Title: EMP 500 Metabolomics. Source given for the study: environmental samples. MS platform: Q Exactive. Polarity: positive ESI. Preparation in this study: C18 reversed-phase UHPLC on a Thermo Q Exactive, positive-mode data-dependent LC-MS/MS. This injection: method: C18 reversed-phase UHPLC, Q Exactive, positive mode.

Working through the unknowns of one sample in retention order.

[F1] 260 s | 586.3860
60.0812 3
86.0965 12 C5H12N+
104.1070 100 C5H14NO+
105.1102 2
124.9997 5 C2H6O4P+
184.0733 13 C5H15NO4P+
459.2471 3
586.3889 10 C31H57NO7P+ (precursor)
What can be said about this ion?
Tentatively the lipid LPC 23:4 (C31H56NO7P, [M+H]+). (p = 0.59)

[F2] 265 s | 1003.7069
60.0812 3
86.0964 10 C5H12N+
104.1069 100 C5H14NO+
124.9997 4
184.0732 27
482.3601 28
483.3637 2
522.3551 8
Best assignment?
Tentative composition C48H106N2NaO13P2+. This ion alone may not settle the call. (p = 0.63)

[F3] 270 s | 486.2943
57.0704 17 C4H9+
71.0857 18 C5H11+
81.0700 9 C6H9+
85.1012 10 C6H13+
95.0854 12 C7H11+
98.9841 11
104.1070 10 C5H14NO+
155.0103 19
176.9923 34 C3H7NaO5P+
313.2728 100 C19H37O3+ (C4H9NNaO3P lost)
314.2763 41
443.2530 93 C21H41NaO6P+ (C2H5N lost)
444.2574 9
486.2941 20 C23H46NNaO6P+ (precursor)
Which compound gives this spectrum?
Likely the lipid LPE O-18:2 (C23H46NO6P, [M+Na]+). (p = 0.81)

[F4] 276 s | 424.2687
81.0699 66 C6H9+
91.0542 80 C7H7+
117.0698 66 C9H9+
131.0856 75 C10H11+
143.0854 67 C11H11+
145.1009 54 C11H13+
155.0856 51 C12H11+
157.1013 66 C12H13+
169.1010 59 C13H13+
171.0801 53 C12H11O+
181.1010 64 C14H13+
185.0962 68 C13H13O+
265.1583 57
283.1689 100
What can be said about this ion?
Tentative composition C23H38NO6+. (p = 0.80)

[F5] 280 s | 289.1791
69.0701 13 C5H9+
81.0701 13 C6H9+
95.0855 12 C7H11+ (C11H14O3 lost)
105.0700 15 C8H9+ (C10H16O3 lost)
119.0855 13 C9H11+ (C9H14O3 lost)
131.0856 12 C10H11+ (C8H14O3 lost)
133.1012 14 C10H13+ (C8H12O3 lost)
145.1011 14 C11H13+ (C7H12O3 lost)
159.1170 11 C12H15+ (C6H10O3 lost)
161.1328 18 C12H17+ (C6H8O3 lost)
219.1017 11 C13H15O3+ (C5H10 lost)
229.1582 16 C16H21O+ (C2H4O2 lost)
247.1695 11 C16H23O2+ (C2H2O lost)
289.1796 100 C18H25O3+ (precursor)
What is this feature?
Ion C18H25O3+, likely [M+H]+ of C18H24O3; structure open. (p = 0.74)

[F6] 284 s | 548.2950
86.0965 18 C5H12N+
104.1070 100 C5H14NO+
105.1103 25
120.9661 24
146.9818 19 C2H5NaO4P+
195.0028 13 C3H9NaO6P+
207.9982 39 C3H8NNaO6P+
341.3051 45 C21H41O3+
342.3087 11
443.2531 26 C21H41NaO6P+ (C3H7NO3 lost)
461.2638 69
488.2827 36
489.2854 13
548.2928 29 C24H48NNaO9P+ (precursor)
Best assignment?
Tentatively the lipid LPS 18:0 (C24H48NO9P, [M+Na]+). (p = 0.67)

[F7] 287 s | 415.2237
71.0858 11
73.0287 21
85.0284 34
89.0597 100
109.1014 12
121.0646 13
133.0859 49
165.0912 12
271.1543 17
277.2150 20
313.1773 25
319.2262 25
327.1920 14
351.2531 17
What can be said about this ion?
Candidate ion formulas, none certain: C21H36O6P+ (score 0.66, explains 89%). Under C21H36O6P+: peaks explained: 327.1920 C14H32O6P+, 319.2262 C20H31O3+, 313.1773 C13H30O6P+, 277.2150 C18H29O2+, 165.0912 C10H13O2+, 121.0646 C8H9O+, 109.1014 C8H13+, 85.0284 C4H5O2+, 73.0287 C3H5O2+, 71.0858 C5H11+.

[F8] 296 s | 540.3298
57.0703 14 C4H9+
60.0448 8 C2H6NO+
71.0858 11 C5H11+
85.1012 8 C6H13+
88.0393 59 C3H6NO2+
95.0855 10 C7H11+
98.9842 12 H4O4P+
106.0498 30 C3H8NO3+
155.0103 34 C3H8O5P+
173.0208 8 C3H10O6P+
355.3206 100 C22H43O3+ (C3H8NO6P lost)
356.3238 8
368.3160 11 C22H42NO3+ (C3H9O6P lost)
435.2875 12 C22H44O6P+ (C3H7NO3 lost)
What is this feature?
Tentatively the lipid LPS 19:0 (C25H50NO9P, [M+H]+). (p = 0.67)

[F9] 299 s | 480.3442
57.0704 3
58.0655 3
84.0809 8 C5H10N+
97.1011 3
98.9840 3
104.1069 11 C5H14NO+
155.0103 10 C3H8O5P+
308.3304 100 C21H42N+ (C3H9O6P lost)
309.3334 9
326.3414 41 C21H44NO+ (C3H7O5P lost)
327.3448 4
406.3071 7 C21H45NO4P+ (C3H6O2 lost)
462.3340 19 C24H49NO5P+ (H2O lost)
480.3451 28 C24H51NO6P+ (precursor)
What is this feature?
Likely the lipid LPE O-19:1 (C24H50NO6P, [M+H]+). (p = 0.85)

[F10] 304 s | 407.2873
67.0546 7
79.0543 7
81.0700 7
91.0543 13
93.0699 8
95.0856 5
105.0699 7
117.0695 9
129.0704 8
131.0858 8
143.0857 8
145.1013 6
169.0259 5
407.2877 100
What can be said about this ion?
Fragments with one fitting formula: 145.1013 C11H13+, 143.0857 C11H11+, 131.0858 C10H11+, 129.0704 C10H9+, 117.0695 C9H9+, 105.0699 C8H9+, 95.0856 C7H11+, 93.0699 C7H9+, 91.0543 C7H7+, 81.0700 C6H9+, 79.0543 C6H7+, 67.0546 C5H7+. Commonly read as 91.0543 (benzyl or tropylium), though other structures fit.

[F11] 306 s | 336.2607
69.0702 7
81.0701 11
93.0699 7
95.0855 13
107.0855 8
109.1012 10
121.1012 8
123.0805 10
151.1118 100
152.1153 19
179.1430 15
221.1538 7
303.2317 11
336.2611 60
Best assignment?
Tentative composition C21H35O3+. The selected precursor is its M+1 isotope peak. (p = 0.68)

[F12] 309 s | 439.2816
57.0704 13 C4H9+
71.0858 12 C5H11+
81.0700 4 C6H9+
83.0857 4
85.1013 8 C6H13+
89.0598 6 C4H9O2+
95.0855 7 C7H11+
98.9842 22 H4O4P+
127.0155 12 C2H8O4P+
155.0105 46 C3H8O5P+
183.0418 100 C5H12O5P+
201.0522 5 C5H14O6P+
313.2730 56 C19H37O3+ (C2H7O4P lost)
314.2766 5
What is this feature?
Tentatively CCCCCCCCCCCCCCCC(=O)OCC(O)COP(=O)(O)OCC or a related isomer (C21H43O7P, [M+H]+). Class: Glycerophospholipids. (p = 0.66).
Ranked candidates for C21H43O7P [M+H]+: 0.66 CCCCCCCCCCCCCCCC(=O)OCC(O)COP(=O)(O)OCC; 0.07 CCCCCCCCCCCCCCCC(=O)OCC(O)COP(=O)(OC)OC; 0.27 none of these

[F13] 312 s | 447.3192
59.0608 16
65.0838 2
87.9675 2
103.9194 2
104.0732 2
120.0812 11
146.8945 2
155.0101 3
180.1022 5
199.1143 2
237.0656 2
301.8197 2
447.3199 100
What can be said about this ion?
Fragments with one fitting formula: 120.0812 C8H10N+, 59.0608 C2H7N2+. Commonly read as 120.0812 (phenylalanine immonium), though other structures fit.

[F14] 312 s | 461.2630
57.0703 3 C4H9+
71.0858 3 C5H11+
73.0287 14 C3H5O2+
80.9475 3
81.0700 3 C6H9+
89.0599 14 C4H9O2+
90.0549 2
95.0855 7 C7H11+
133.0857 9 C6H13O3+
148.9974 38 C2H7NaO4P+
223.0342 4 C5H13NaO6P+
313.2723 19 C19H37O3+ (C2H6NaO4P lost)
353.2662 4 C19H38NaO4+ (C2H5O3P lost)
461.2635 100 C21H43NaO7P+ (precursor)
Identity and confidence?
Ion C21H43NaO7P+, likely [M+Na]+ of C21H43O7P; structure open. Class: Glycerophospholipids. (p = 0.90).
Ranked candidates for C21H43O7P [M+Na]+: 0.54 CCCCCCCCCCCCCCCC(=O)OCC(O)COP(=O)(OC)OC; 0.22 CCCCCCCCCCCCCCCC(=O)OCC(O)COP(=O)(O)OCC; 0.24 none of these

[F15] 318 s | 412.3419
71.0858 30 C5H11+
72.0810 15 C4H10N+
75.0444 13 C3H7O2+
98.9842 50
127.0158 36
132.1017 15 C6H14NO2+
135.0798 13 C9H11O+
165.1276 40 C11H17O+
167.0521 18
181.0834 45
203.0739 44
317.2477 89 C21H33O2+ (C3H13NO2 lost)
335.2573 31 C21H35O3+ (C3H11NO lost)
349.2742 100 C22H37O3+ (C2H9NO lost)
Which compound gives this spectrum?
Tentative composition C24H46NO4+. (p = 0.55)

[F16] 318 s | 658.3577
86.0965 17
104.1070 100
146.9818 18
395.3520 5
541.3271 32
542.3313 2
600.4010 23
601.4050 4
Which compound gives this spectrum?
Fragments with one fitting formula: 104.1070 C5H14NO+, 86.0965 C5H12N+. Commonly read as 104.1070 (choline), 86.0965 (leucine or isoleucine immonium), though other structures fit.

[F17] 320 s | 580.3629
60.0812 6 C3H10N+
83.0856 6 C6H11+
86.0965 20 C5H12N+
88.0394 24 C3H6NO2+
95.0856 6 C7H11+
98.9841 6 H4O4P+
104.1070 89 C5H14NO+
105.1103 19
106.0499 12 C3H8NO3+
124.9999 9 C2H6O4P+
155.0104 13 C3H8O5P+
184.0734 100 C5H15NO4P+
185.0770 25
395.3522 23 C25H47O3+ (C3H8NO6P lost)
What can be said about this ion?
Tentatively the lipid LPS 22:1 (C28H54NO9P, [M+H]+). (p = 0.59)

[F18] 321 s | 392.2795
57.0704 9 C4H9+
71.0858 10 C5H11+
80.9479 7
149.0235 60 C8H5O3+
150.0269 8
162.1276 5 C11H16N+
166.0862 6 C9H12NO2+
167.0342 5 C8H7O4+
180.1018 13 C10H14NO2+
222.1494 5 C13H20NO2+ (C10H18O2 lost)
332.2589 7 C21H34NO2+ (C2H4O2 lost)
336.2161 7 C19H30NO4+ (C4H8 lost)
360.2539 7 C22H34NO3+ (CH4O lost)
392.2794 100 C23H38NO4+ (precursor)
What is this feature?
Tentative composition C23H38NO4+. (p = 0.85)

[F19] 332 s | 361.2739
69.0702 76 C5H9+
79.0544 50 C6H7+
81.0700 52 C6H9+
91.0543 61 C7H7+
93.0699 44 C7H9+
95.0856 48 C7H11+
105.0699 43 C8H9+
111.0805 94 C7H11O+
119.0856 72 C9H11+
121.1011 39 C9H13+
131.0857 47 C10H11+
133.1011 73 C10H13+
143.0703 100 C7H11O3+
189.1638 60 C14H21+ (C9H16O3 lost)
Annotation?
Tentatively the lipid FA 22:5;O methyl ester (C23H36O3, [M+H]+). (p = 0.77)

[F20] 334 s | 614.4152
86.0965 16 C5H12N+
104.1070 100 C5H14NO+
105.1105 2
146.9818 20 C2H5NaO4P+
409.3687 3
555.3422 35 C28H53NaO7P+ (C3H9N lost)
556.3447 4
614.4151 9 C31H62NNaO7P+ (precursor)
Identity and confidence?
Tentatively the lipid LPC 23:1 (C31H62NO7P, [M+Na]+). (p = 0.51)

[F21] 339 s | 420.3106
80.9480 11
90.9766 6
155.0106 2
162.1281 5 C11H16N+
166.0861 2 C9H12NO2+
176.1422 2
180.1020 3 C10H14NO2+
184.8885 2
208.1333 2 C12H18NO2+
222.1480 2 C13H20NO2+ (C12H22O2 lost)
360.2889 2 C23H38NO2+ (C2H4O2 lost)
364.2484 6 C21H34NO4+ (C4H8 lost)
388.2863 5 C24H38NO3+ (CH4O lost)
420.3108 100 C25H42NO4+ (precursor)
Annotation?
Tentative composition C25H42NO4+. (p = 0.55)

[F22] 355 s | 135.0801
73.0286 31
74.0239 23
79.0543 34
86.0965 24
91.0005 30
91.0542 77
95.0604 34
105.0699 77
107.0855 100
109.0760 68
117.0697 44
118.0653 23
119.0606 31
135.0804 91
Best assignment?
Precursor loses H2O to 117.0697, CO to 107.0855, CH2O to 105.0699. Fragments with one fitting formula: 119.0606 C7H7N2+, 117.0697 C9H9+, 107.0855 C8H11+, 105.0699 C8H9+, 95.0604 C5H7N2+, 91.0542 C7H7+, 86.0965 C5H12N+, 79.0543 C6H7+. Commonly read as 91.0542 (benzyl or tropylium), 86.0965 (leucine or isoleucine immonium), though other structures fit.

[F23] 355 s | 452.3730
73.0286 3
89.0597 5
95.0492 13 C6H7O+
98.9842 4
107.0854 9 C8H11+
109.0649 11 C7H9O+
117.0700 3
127.0147 5
133.0858 3
135.0804 100 C9H11O+
136.0840 3
153.0916 6 C9H13O2+
What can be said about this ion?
Tentative composition C27H50NO4+. (p = 0.74)
